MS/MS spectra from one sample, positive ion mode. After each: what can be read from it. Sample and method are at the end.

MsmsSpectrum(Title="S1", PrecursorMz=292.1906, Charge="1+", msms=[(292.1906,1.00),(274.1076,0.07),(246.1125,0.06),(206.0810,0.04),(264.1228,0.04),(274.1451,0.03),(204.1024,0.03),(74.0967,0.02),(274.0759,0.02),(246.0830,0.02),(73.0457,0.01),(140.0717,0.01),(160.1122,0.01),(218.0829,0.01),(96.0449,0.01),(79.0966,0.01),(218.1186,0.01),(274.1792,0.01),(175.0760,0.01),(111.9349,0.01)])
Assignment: Best ion formula, uncertain: C17H26NO3+. It comes off at 1.6 min.

MsmsSpectrum(Title="S2", PrecursorMz=307.1287, Charge="1+", msms=[(307.1283,1.00,"precursor"),(74.0970,0.30,"C4H12N+"),(289.1172,0.28),(219.1127,0.10,"C12H15N2O2+ (loss of C3H4O3)"),(261.1221,0.08),(219.2048,0.08),(124.0761,0.08,"C7H10NO+ (loss of C8H9NO4)"),(122.0602,0.07,"C7H8NO+ (loss of C8H11NO4)"),(289.0800,0.07),(245.1274,0.07),(275.1023,0.06,"C14H15N2O4+ (loss of CH4O)"),(290.1011,0.05),(219.1784,0.05),(262.1089,0.05),(263.1388,0.05,"C14H19N2O3+ (loss of CO2)"),(173.0961,0.04,"C12H13O+ (loss of C3H6N2O4)"),(187.0755,0.04,"C12H11O2+ (loss of C3H8N2O3)"),(143.0855,0.04,"C11H11+ (loss of C4H8N2O5)"),(147.0811,0.04,"C10H11O+ (loss of C5H8N2O4)"),(161.0957,0.04,"C11H13O+ (loss of C4H6N2O4)"),(261.0804,0.04),(159.0793,0.04)])
Assignment: Best ion formula, uncertain: C15H19N2O5+. (p = 0.80). It comes off at 1.6 min.

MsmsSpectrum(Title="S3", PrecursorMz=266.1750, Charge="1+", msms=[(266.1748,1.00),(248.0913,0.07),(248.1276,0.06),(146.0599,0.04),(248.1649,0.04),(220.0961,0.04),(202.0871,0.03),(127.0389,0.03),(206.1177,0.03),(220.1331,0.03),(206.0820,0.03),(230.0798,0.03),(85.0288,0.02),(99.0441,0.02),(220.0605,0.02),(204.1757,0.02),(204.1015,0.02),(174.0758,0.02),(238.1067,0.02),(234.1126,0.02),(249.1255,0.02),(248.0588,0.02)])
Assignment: Best ion formula, uncertain: C15H24NO3+. It comes off at 1.6 min.

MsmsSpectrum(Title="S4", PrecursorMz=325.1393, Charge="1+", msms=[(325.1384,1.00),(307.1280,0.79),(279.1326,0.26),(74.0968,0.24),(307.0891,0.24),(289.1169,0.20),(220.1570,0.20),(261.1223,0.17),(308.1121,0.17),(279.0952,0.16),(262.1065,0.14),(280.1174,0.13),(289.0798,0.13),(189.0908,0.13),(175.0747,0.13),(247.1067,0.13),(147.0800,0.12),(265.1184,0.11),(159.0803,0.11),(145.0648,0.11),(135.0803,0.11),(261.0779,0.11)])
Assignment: Ion formula C15H21N2O6+; adduct and structure open. It comes off at 1.6 min.

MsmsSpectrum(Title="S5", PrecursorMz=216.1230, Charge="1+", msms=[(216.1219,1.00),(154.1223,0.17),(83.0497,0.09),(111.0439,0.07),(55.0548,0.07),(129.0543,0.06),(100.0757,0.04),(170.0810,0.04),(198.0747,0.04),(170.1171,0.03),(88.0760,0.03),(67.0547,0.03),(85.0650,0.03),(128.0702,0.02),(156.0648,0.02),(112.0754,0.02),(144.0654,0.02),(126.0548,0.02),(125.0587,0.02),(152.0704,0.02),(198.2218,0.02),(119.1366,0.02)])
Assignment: Mass differences fit CH2O2 to 170.1171, C2H6O to 170.0810. Small ions: 144.0654 C6H10NO3+, 126.0548 C6H8NO2+, 111.0439 C6H7O2+, 100.0757 C5H10NO+, 88.0760 C4H10NO+, 85.0650 C5H9O+, 83.0497 C5H7O+, 67.0547 C5H7+, 55.0548 C4H7+. Formula: undetermined. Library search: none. It comes off at 1.6 min.

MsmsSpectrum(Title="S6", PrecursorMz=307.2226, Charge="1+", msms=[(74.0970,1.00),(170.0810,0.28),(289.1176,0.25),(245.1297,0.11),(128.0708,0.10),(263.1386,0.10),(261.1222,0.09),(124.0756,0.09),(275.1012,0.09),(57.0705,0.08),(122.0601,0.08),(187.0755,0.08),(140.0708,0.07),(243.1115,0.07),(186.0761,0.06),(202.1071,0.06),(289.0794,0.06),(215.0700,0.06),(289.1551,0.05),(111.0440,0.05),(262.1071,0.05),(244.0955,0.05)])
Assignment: Small ions: 74.0970 C4H12N+. Formula: undetermined. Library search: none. It comes off at 1.7 min.

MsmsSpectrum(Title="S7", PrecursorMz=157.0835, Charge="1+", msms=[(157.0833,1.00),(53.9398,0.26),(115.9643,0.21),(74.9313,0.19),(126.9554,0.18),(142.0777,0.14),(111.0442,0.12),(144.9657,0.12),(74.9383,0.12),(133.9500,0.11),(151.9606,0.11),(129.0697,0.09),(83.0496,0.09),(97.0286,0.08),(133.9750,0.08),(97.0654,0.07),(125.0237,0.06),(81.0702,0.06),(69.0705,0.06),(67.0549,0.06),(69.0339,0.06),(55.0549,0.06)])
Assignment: Small ions: 111.0442 C6H7O2+, 97.0286 C5H5O2+, 83.0496 C5H7O+. Formula: undetermined. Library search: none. It comes off at 1.7 min.

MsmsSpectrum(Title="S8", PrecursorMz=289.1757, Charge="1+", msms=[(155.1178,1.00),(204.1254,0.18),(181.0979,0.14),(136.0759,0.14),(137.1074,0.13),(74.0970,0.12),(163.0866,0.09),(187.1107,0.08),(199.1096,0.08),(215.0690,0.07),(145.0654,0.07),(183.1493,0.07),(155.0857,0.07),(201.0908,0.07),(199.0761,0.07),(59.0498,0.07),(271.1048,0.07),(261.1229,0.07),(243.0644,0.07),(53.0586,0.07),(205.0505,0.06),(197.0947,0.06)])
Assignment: Small ions: 155.1178 C8H15N2O+, 137.1074 C8H13N2+, 74.0970 C4H12N+. Candidate ion formulas, none certain: C13H25N2O5+ (43% of fragment height). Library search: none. It comes off at 1.7 min.

MsmsSpectrum(Title="S9", PrecursorMz=252.1594, Charge="1+", msms=[(252.1595,1.00,"precursor"),(234.1119,0.09),(178.0858,0.06,"C10H12NO2+ (loss of C4H10O)"),(107.0859,0.05,"C8H11+ (loss of C6H11NO3)"),(206.0812,0.05),(234.1503,0.05,"C14H20NO2+ (loss of H2O)"),(206.1181,0.05,"C12H16NO2+ (loss of C2H6O)"),(165.1152,0.05,"C10H15NO+•"),(234.0759,0.04),(220.2464,0.03),(220.0961,0.03),(160.1120,0.03,"C11H14N+ (loss of C3H8O3)"),(194.1544,0.02,"C12H20NO+ (loss of C2H2O2)"),(192.1377,0.02,"C12H18NO+ (loss of C2H4O2)"),(178.1223,0.02,"C11H16NO+ (loss of C3H6O2)"),(102.0552,0.02,"C4H8NO2+ (loss of C10H14O)"),(216.1017,0.02),(150.0909,0.02,"C9H12NO+ (loss of C5H10O2)"),(135.0809,0.02,"C9H11O+ (loss of C5H11NO2)"),(93.0700,0.02,"C7H9+ (loss of C7H13NO3)"),(207.1129,0.02),(192.0663,0.02)])
Assignment: Ion formula C14H22NO3+; adduct and structure open. (p = 0.99). It comes off at 1.7 min.

MsmsSpectrum(Title="S10", PrecursorMz=384.1290, Charge="1+", msms=[(74.0970,1.00,"C4H12N+"),(366.1209,0.14),(57.0707,0.11,"C4H9+"),(320.1138,0.10,"C16H18NO6+ (loss of CH2O2 + H2O)"),(302.1028,0.09,"C16H16NO5+ (loss of CH6O4)"),(348.0700,0.08),(320.0757,0.08),(232.0960,0.07),(303.3293,0.07),(366.0754,0.07),(338.0877,0.07,"C15H16NO8+ (loss of C2H6O)"),(248.0943,0.06),(306.0959,0.06),(274.1105,0.06),(348.1115,0.05),(260.0931,0.05,"C14H14NO4+ (loss of C3H8O5)"),(249.2762,0.05),(193.8900,0.05),(231.0604,0.05),(230.0818,0.05,"C13H12NO3+ (loss of C4H10O6)"),(88.9794,0.05),(63.9964,0.04)])
Assignment: Best ion formula, uncertain: C17H22NO9+. A better scan would help confirm this. (p = 0.85). It comes off at 1.7 min.

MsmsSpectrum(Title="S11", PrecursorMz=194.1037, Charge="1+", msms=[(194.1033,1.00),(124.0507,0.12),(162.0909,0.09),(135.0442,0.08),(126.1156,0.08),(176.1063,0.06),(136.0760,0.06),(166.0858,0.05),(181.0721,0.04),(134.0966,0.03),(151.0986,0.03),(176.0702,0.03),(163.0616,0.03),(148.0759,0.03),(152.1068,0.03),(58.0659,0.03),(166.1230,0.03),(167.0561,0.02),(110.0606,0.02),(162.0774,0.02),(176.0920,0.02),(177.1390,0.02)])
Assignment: Ion C8H12N5O+, likely [M+H]+ of C8H11N5O; structure open. It comes off at 1.7 min.

MsmsSpectrum(Title="S12", PrecursorMz=249.1234, Charge="1+", msms=[(249.1231,1.00,"precursor"),(231.1118,0.16),(231.0805,0.12),(205.1329,0.08,"C12H17N2O+ (loss of CO2)"),(231.0396,0.07),(203.0686,0.07),(221.9832,0.07),(175.0750,0.07,"C11H11O2+ (loss of C2H6N2O)"),(221.1282,0.05,"C12H17N2O2+ (loss of CO)"),(131.0856,0.05,"C10H11+ (loss of C3H6N2O3)"),(161.0597,0.05,"C10H9O2+ (loss of C3H8N2O)"),(161.0951,0.05),(157.1014,0.05,"C12H13+ (loss of CH4N2O3)"),(203.1192,0.04,"C12H15N2O+ (loss of CH2O2)"),(147.0800,0.04,"C10H11O+ (loss of C3H6N2O2)"),(119.0851,0.04,"C9H11+ (loss of C4H6N2O3)"),(105.0704,0.04,"C8H9+ (loss of C5H8N2O3)"),(231.1499,0.04),(189.0672,0.04,"C10H9N2O2+ (loss of C3H8O)"),(133.0648,0.04,"C9H9O+ (loss of C4H8N2O2)"),(190.0849,0.03),(175.1114,0.03,"C12H15O+ (loss of CH2N2O2)")])
Assignment: Ion formula C13H17N2O3+; adduct and structure open. (p = 1.00). It comes off at 1.7 min.

MsmsSpectrum(Title="S13", PrecursorMz=214.1438, Charge="1+", msms=[(214.1435,1.00,"precursor"),(138.1278,0.32,"C9H16N+ (loss of C2H4O3)"),(83.0860,0.24,"C6H11+ (loss of C5H9NO3)"),(141.0005,0.19),(196.1332,0.16,"C11H18NO2+ (loss of H2O)"),(154.0855,0.09),(158.0273,0.09),(53.0391,0.07,"C4H5+ (loss of C7H15NO3)"),(100.0758,0.06,"C5H10NO+ (loss of C6H10O2)"),(182.0813,0.05),(95.0494,0.04,"C6H7O+ (loss of C5H13NO2)"),(128.0703,0.03,"C6H10NO2+ (loss of C5H10O)"),(196.0974,0.03),(154.0494,0.03),(197.1394,0.03),(105.0448,0.03),(55.0183,0.02,"C3H3O+ (loss of C8H17NO2)"),(140.0707,0.02,"C7H10NO2+ (loss of C4H10O)"),(126.0560,0.02,"C6H8NO2+ (loss of C5H12O)"),(57.0703,0.02,"C4H9+ (loss of C7H11NO3)"),(122.0596,0.02),(125.0593,0.02,"C7H9O2+ (loss of C4H11NO)")])
Assignment: Ion C11H20NO3+, likely [M+H]+ of C11H19NO3; structure open. (p = 0.84). It comes off at 1.7 min.

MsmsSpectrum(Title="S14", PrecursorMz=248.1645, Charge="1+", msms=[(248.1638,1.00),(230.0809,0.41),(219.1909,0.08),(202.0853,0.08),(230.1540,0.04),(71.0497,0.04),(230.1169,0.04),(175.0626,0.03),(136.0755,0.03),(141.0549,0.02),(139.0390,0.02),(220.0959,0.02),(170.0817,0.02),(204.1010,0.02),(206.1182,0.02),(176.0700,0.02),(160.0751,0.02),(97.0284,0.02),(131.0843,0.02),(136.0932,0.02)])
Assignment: Ion formula C15H22NO2+; adduct and structure open. It comes off at 1.7 min.

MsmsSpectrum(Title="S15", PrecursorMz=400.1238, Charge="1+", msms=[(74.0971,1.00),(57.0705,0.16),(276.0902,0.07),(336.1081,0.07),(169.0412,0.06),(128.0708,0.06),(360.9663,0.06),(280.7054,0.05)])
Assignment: Small ions: 128.0708 C6H10NO2+, 74.0971 C4H12N+. Candidate ion formulas, none certain: C14H24N3NaO7P+ (70% of fragment height). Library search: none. It comes off at 1.7 min.

MsmsSpectrum(Title="S16", PrecursorMz=284.2067, Charge="1+", msms=[(89.0602,1.00,"C4H9O2+ (loss of C8H21NO4)"),(133.0861,0.49,"C6H13O3+ (loss of C6H17NO3)"),(239.1490,0.40,"C10H23O6+ (loss of C2H7N)"),(74.0971,0.15),(240.1490,0.15),(223.1228,0.14),(266.1024,0.14),(220.0977,0.10),(177.1119,0.09),(266.1423,0.09),(178.0864,0.08),(224.0913,0.07),(224.1644,0.06),(192.1012,0.06),(93.0705,0.06,"C7H9+ (loss of C5H21NO6)"),(266.0684,0.06),(192.0656,0.06),(238.1060,0.06),(124.0759,0.06),(266.1747,0.06),(151.0965,0.05,"C6H15O4+ (loss of C6H15NO2)"),(248.0544,0.05)])
Assignment: Ion C12H30NO6+, likely [M+NH4]+ of C12H26O6; structure open. (p = 0.81). It comes off at 1.7 min.

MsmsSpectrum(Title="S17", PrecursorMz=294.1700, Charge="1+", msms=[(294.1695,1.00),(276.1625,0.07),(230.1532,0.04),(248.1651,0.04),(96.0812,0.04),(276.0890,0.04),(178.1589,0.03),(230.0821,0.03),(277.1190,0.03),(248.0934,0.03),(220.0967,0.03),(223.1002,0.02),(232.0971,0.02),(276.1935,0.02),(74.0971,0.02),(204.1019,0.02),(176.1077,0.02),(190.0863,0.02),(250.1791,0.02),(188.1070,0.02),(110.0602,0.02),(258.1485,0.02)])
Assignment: Ion formula C16H24NO4+; adduct and structure open. It comes off at 1.8 min.

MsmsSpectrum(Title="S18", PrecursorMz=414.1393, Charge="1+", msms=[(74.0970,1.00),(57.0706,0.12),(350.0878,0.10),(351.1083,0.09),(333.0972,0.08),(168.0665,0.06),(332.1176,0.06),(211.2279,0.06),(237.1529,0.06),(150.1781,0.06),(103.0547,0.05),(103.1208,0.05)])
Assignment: Small ions: 103.0547 C8H7+, 74.0970 C4H12N+. Formula: undetermined. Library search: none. It comes off at 1.8 min.

MsmsSpectrum(Title="S19", PrecursorMz=256.1755, Charge="1+", msms=[(89.0602,1.00,"C4H9O2+ (loss of C6H17NO4)"),(133.0858,0.49,"C6H13O3+ (loss of C4H13NO3)"),(239.1491,0.25,"C10H23O6+ (loss of NH3)"),(196.1332,0.17),(238.1086,0.13),(193.0978,0.11),(238.1433,0.11),(166.0862,0.09),(58.0659,0.09),(238.0705,0.09),(177.1124,0.08,"C8H17O4+ (loss of C2H9NO2)"),(192.1011,0.07),(169.0793,0.07),(164.0698,0.07),(138.1279,0.06),(110.0607,0.06),(192.1394,0.06),(182.1178,0.06),(74.0972,0.06),(97.0649,0.06,"C6H9O+ (loss of C4H17NO5)"),(221.0922,0.06),(210.1495,0.06)])
Assignment: Tentatively pentaethylene glycol, OCCOCCOCCOCCOCCO (C10H22O6, [M+NH4]+). (p = 0.57). It comes off at 1.8 min.
Possible structures for C10H22O6 [M+NH4]+ (probability): pentaethylene glycol, OCCOCCOCCOCCOCCO: 0.57; not listed: 0.43

MsmsSpectrum(Title="S20", PrecursorMz=309.1081, Charge="1+", msms=[(309.1082,1.00,"precursor"),(291.0970,1.00),(291.1343,0.80),(246.0758,0.39,"C13H12NO4+ (loss of CH5NO2)"),(263.0989,0.31),(274.0712,0.29,"C14H12NO5+ (loss of H2O + NH3)"),(292.0818,0.24,"C14H14NO6+ (loss of NH3)"),(245.0891,0.23,"C10H15NO6+•"),(249.1230,0.22),(159.0804,0.21,"C11H11O+ (loss of C3H6N2O5)"),(263.1381,0.21),(220.0964,0.21,"C12H14NO3+ (loss of C2H3NO3)"),(277.1194,0.20),(245.1235,0.20),(273.1217,0.20),(145.0649,0.19,"C10H9O+ (loss of C4H8N2O5)"),(175.0751,0.19,"C11H11O2+ (loss of C3H6N2O4)"),(136.0759,0.18,"C8H10NO+ (loss of C6H7NO5)"),(219.1128,0.18,"C12H15N2O2+ (loss of C2H2O4)"),(173.0960,0.17,"C12H13O+ (loss of C2H4N2O5)"),(174.0918,0.17,"C11H12NO+ (loss of C3H5NO5)"),(246.1124,0.17)])
Assignment: Ion C14H17N2O6+, likely [M+H]+ of C14H16N2O6; structure open. (p = 0.82). It comes off at 1.8 min.
Possible structures for C14H16N2O6 [M+H]+ (probability): Indicaxanthin, O=C([O-])C1=CC(=CC=[N+]2CCCC2C(=O)O)CC(C(=O)O)N1: 0.10; not listed: 0.90

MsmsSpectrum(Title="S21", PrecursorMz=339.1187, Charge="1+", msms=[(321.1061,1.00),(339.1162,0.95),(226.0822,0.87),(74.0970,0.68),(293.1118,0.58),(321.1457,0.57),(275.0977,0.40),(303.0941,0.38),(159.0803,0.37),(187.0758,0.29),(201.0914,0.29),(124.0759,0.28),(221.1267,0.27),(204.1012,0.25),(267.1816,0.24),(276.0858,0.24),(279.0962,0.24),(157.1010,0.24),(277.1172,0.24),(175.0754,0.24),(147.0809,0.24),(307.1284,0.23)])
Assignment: Ion formula C15H19N2O7+; adduct and structure open. A better scan would help confirm this. It comes off at 1.8 min.

MsmsSpectrum(Title="S22", PrecursorMz=241.1546, Charge="1+", msms=[(58.0658,1.00,"C3H8N+ (loss of C9H13NO3)"),(156.1020,0.90,"C8H14NO2+ (loss of C4H7NO)"),(128.1072,0.74,"C7H14NO+ (loss of C5H7NO2)"),(86.0607,0.19,"C4H8NO+ (loss of C8H13NO2)"),(196.1335,0.19,"C11H18NO2+ (loss of CH3NO)"),(241.1561,0.14,"precursor"),(83.0861,0.08,"C6H11+ (loss of C6H10N2O3)"),(224.1285,0.06,"C12H18NO3+ (loss of NH3)"),(168.1381,0.05,"C10H18NO+ (loss of C2H3NO2)"),(182.0809,0.05,"C9H12NO3+ (loss of C3H9N)")])
Assignment: Ion C12H21N2O3+, likely [M+H]+ of C12H20N2O3; structure open. (p = 0.77). It comes off at 1.8 min.

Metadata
Source given for the study: environmental samples
Acquired on: Q Exactive
Preparation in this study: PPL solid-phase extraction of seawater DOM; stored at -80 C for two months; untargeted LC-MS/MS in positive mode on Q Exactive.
Sample: setting: CTD cast seawater; material: seawater dissolved organic matter (PPL extract); method: LC-MS/MS positive mode, Q Exactive
Project: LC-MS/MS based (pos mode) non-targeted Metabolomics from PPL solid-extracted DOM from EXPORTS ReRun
